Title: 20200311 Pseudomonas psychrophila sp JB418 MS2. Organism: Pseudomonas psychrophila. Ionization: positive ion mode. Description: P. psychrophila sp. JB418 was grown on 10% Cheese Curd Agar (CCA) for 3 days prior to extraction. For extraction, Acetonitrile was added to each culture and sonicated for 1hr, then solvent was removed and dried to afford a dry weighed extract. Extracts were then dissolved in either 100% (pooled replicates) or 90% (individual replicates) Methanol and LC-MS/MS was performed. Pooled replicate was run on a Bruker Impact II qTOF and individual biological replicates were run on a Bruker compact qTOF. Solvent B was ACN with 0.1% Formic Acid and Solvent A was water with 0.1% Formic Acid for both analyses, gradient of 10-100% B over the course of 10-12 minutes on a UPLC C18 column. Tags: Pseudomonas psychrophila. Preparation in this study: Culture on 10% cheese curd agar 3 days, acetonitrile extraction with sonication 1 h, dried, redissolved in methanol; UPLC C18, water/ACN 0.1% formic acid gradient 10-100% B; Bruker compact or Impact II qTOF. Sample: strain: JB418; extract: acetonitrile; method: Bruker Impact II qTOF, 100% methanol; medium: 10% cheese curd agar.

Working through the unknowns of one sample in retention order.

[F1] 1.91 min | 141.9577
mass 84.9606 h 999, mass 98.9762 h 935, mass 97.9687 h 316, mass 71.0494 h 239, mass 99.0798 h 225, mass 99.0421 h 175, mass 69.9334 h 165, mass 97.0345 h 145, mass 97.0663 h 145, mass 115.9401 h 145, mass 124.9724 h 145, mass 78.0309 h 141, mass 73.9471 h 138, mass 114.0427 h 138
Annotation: Mass differences fit CO2 to 97.9687.

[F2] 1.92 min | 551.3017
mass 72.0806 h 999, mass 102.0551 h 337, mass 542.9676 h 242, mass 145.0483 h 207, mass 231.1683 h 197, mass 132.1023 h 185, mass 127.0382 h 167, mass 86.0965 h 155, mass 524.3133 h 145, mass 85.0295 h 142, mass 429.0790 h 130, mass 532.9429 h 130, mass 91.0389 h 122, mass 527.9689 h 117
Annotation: Small ions: 132.1023 C6H14NO2+, 102.0551 C4H8NO2+, 91.0389 C3H7O3+, 86.0965 C5H12N+, 72.0806 C4H10N+. Commonly read as 86.0965 (leucine or isoleucine immonium), though other structures fit.

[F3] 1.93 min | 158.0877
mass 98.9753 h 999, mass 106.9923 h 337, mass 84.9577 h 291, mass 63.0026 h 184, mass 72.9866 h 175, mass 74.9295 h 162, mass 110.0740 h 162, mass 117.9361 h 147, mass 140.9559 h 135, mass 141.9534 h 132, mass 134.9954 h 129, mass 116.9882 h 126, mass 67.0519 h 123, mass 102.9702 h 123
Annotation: Unknown.

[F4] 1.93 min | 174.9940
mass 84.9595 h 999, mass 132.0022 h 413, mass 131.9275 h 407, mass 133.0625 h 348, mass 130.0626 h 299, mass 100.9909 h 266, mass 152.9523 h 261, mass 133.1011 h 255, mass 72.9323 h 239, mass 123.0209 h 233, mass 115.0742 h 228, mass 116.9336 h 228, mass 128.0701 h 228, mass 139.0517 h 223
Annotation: Unassigned.

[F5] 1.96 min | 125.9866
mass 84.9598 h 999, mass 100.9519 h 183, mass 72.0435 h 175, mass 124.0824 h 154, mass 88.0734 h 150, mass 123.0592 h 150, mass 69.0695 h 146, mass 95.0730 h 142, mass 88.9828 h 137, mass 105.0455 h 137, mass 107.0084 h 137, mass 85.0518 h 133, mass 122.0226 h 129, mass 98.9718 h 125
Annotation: No confident match or formula.

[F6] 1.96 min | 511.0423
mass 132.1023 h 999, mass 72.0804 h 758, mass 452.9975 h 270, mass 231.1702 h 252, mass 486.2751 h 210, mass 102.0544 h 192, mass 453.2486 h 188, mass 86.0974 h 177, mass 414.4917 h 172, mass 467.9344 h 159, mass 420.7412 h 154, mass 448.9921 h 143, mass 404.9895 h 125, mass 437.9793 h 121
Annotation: Small ions: 132.1023 C6H14NO2+, 102.0544 C4H8NO2+, 86.0974 C5H12N+, 72.0804 C4H10N+. Commonly read as 86.0974 (leucine or isoleucine immonium), though other structures fit.

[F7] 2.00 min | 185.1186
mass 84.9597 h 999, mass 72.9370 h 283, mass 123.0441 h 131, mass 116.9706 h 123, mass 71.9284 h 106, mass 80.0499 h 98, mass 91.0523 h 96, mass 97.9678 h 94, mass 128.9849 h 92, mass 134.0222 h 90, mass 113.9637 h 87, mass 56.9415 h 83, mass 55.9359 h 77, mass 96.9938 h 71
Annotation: Best ion formula, uncertain: C10H17O3+. This spectrum alone may not be enough to confirm it. Some main peaks are unassigned, so the spectrum may be mixed.

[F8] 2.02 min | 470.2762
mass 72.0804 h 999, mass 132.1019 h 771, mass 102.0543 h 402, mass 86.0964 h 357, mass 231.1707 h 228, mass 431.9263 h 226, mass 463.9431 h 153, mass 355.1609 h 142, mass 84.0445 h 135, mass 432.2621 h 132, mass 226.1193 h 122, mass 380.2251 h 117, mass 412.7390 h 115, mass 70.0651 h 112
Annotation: Small ions: 102.0543 C4H8NO2+, 86.0964 C5H12N+, 84.0445 C4H6NO+, 72.0804 C4H10N+, 70.0651 C4H8N+. Commonly read as 86.0964 (leucine or isoleucine immonium), though other structures fit.

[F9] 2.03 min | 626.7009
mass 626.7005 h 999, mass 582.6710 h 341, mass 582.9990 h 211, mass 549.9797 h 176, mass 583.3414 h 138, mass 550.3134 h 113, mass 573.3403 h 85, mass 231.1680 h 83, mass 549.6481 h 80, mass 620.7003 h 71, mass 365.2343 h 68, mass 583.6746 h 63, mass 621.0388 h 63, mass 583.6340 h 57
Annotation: No confident match or formula.

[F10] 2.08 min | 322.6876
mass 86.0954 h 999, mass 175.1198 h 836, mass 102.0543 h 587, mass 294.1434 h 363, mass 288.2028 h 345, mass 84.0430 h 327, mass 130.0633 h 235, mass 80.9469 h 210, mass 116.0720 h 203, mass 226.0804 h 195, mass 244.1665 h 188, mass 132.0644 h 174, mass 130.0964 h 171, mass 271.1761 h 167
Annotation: Small ions: 102.0543 C4H8NO2+, 86.0954 C5H12N+. Commonly read as 86.0954 (leucine or isoleucine immonium), though other structures fit.

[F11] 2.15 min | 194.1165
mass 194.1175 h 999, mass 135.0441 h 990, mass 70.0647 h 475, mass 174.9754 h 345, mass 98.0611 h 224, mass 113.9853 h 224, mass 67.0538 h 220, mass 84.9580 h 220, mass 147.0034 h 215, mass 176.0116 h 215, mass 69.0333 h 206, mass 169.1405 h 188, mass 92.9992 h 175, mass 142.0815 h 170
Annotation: Best ion formula, uncertain: C11H16NO2+. A better scan would help confirm this. Some main peaks are unassigned, so the spectrum may be mixed.

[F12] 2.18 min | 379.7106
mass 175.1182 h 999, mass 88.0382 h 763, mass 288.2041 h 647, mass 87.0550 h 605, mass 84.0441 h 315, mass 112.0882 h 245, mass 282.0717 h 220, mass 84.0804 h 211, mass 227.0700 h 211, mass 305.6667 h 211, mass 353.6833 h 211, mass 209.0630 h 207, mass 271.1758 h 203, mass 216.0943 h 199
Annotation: Small ions: 88.0382 C3H6NO2+, 87.0550 C3H7N2O+, 84.0804 C5H10N+, 84.0441 C4H6NO+. Commonly read as 84.0804 (lysine or pipecolate immonium), 84.0441 (glutamate or glutamine fragment), though other structures fit.

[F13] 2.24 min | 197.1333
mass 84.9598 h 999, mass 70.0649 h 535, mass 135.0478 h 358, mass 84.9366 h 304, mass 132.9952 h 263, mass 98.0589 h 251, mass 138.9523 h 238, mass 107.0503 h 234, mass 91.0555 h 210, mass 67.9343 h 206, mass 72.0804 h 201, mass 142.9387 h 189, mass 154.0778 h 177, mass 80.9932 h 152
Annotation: No confident match or formula.

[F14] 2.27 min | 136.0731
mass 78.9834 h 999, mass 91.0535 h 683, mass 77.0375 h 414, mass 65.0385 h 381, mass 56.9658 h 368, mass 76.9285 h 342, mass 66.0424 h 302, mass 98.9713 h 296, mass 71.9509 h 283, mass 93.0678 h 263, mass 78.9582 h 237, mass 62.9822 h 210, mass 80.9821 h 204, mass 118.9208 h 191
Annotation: Best ion formula, uncertain: C6H11NNaO+. Another ion of the same compound would help confirm this. Some main peaks are unassigned, so the spectrum may be mixed.

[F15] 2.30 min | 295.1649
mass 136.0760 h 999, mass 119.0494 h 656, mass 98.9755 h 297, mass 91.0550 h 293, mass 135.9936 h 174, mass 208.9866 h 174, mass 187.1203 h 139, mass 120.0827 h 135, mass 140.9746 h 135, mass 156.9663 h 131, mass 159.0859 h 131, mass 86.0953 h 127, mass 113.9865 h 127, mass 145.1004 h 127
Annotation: Ion C15H23N2O4+, likely [M+H]+ of C15H22N2O4; structure open. Likely class: Carboxylic acids and derivatives.
Assigned peaks: 86.0953 C5H12N+; 91.0550 C7H7+; 119.0494 C8H7O+; 136.0760 C8H10NO+; 145.1004 C11H13+

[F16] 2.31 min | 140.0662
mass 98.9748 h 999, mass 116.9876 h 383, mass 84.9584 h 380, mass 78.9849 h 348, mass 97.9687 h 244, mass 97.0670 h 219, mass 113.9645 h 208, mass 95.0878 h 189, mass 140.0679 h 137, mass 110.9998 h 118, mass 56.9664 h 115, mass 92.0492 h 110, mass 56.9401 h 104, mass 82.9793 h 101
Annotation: Unknown.

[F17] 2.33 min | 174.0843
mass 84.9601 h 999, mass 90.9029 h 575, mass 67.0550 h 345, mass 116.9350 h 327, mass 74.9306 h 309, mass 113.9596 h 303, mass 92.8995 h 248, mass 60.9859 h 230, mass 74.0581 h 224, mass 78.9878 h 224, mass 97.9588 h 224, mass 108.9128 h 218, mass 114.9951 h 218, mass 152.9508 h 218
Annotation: Not annotated.

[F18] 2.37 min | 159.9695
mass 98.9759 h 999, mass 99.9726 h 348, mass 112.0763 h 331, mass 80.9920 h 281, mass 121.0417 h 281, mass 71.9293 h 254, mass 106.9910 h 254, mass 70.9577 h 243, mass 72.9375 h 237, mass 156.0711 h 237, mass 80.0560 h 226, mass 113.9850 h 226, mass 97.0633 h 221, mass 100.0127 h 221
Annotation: No confident match or formula.

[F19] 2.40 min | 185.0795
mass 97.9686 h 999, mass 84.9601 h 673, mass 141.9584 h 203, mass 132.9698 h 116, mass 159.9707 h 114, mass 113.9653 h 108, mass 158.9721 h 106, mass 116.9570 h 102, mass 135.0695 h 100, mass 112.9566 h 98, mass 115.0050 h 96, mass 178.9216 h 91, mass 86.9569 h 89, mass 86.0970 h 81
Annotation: No annotation.

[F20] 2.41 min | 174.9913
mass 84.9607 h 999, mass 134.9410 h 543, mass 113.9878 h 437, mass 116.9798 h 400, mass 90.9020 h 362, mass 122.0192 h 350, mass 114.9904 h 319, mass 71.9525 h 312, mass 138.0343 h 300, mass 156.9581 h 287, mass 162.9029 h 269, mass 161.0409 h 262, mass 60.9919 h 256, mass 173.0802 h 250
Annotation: No confident match or formula.

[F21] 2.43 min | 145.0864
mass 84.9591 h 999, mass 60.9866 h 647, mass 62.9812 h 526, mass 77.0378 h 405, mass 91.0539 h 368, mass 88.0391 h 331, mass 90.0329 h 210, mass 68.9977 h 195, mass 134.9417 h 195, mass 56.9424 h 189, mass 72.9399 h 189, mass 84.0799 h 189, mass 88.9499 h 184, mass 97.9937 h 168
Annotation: Mass differences fit 3 H2O to 91.0539. Small ions: 91.0539 C7H7+, 84.0799 C5H10N+. Commonly read as 91.0539 (benzyl or tropylium), 84.0799 (lysine or pipecolate immonium), though other structures fit.

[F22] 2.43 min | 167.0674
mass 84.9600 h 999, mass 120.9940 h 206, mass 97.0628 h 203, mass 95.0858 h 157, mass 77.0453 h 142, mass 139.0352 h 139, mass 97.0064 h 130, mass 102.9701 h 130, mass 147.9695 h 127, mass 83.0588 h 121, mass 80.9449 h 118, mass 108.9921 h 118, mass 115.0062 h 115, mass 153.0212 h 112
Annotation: Mass differences fit C2H4 to 139.0352. Small ions: 95.0858 C7H11+.

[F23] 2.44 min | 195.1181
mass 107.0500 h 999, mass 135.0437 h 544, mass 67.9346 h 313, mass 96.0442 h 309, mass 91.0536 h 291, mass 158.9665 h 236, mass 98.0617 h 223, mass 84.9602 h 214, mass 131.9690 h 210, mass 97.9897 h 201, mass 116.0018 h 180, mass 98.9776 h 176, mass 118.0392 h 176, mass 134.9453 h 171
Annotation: Small ions: 91.0536 C7H7+. Commonly read as 91.0536 (benzyl or tropylium), though other structures fit.

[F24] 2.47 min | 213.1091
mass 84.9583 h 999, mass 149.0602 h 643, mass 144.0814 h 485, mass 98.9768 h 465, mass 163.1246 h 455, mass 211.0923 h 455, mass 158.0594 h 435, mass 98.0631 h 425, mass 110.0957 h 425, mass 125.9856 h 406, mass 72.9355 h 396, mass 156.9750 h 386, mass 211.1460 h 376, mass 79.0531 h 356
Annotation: Small ions: 110.0957 C7H12N+.

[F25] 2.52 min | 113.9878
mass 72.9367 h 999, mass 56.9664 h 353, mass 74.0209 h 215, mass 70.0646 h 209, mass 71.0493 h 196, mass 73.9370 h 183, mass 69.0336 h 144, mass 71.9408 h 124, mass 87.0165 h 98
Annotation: Mass differences fit C3H6 to 71.9408.

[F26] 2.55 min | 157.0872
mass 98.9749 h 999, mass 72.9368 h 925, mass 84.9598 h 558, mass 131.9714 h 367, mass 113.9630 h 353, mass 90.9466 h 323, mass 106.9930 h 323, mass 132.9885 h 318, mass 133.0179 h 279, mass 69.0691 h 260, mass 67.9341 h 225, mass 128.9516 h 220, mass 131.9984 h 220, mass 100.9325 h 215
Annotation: No confident match or formula.

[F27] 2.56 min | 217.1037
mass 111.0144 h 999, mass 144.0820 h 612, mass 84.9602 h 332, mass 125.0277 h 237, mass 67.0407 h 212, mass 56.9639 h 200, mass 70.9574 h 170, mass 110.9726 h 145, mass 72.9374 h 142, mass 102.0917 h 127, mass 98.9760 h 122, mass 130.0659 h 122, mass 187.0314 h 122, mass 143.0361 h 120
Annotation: No annotation.

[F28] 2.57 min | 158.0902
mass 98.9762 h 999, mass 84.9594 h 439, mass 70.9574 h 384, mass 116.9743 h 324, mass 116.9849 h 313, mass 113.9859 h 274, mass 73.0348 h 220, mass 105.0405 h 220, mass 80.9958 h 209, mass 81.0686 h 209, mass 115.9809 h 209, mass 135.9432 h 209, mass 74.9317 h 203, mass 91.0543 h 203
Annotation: No annotation.

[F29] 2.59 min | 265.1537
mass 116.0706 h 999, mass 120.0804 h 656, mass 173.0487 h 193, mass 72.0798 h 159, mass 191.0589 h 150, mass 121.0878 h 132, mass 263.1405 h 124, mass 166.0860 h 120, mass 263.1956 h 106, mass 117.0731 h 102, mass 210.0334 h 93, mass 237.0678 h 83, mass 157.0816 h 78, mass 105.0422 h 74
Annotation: Small ions: 120.0804 C8H10N+, 116.0706 C5H10NO2+, 72.0798 C4H10N+. Commonly read as 120.0804 (phenylalanine immonium), though other structures fit. Tentative formulas, best first: C14H21N2O3+ (score 0.22, explains 56%).
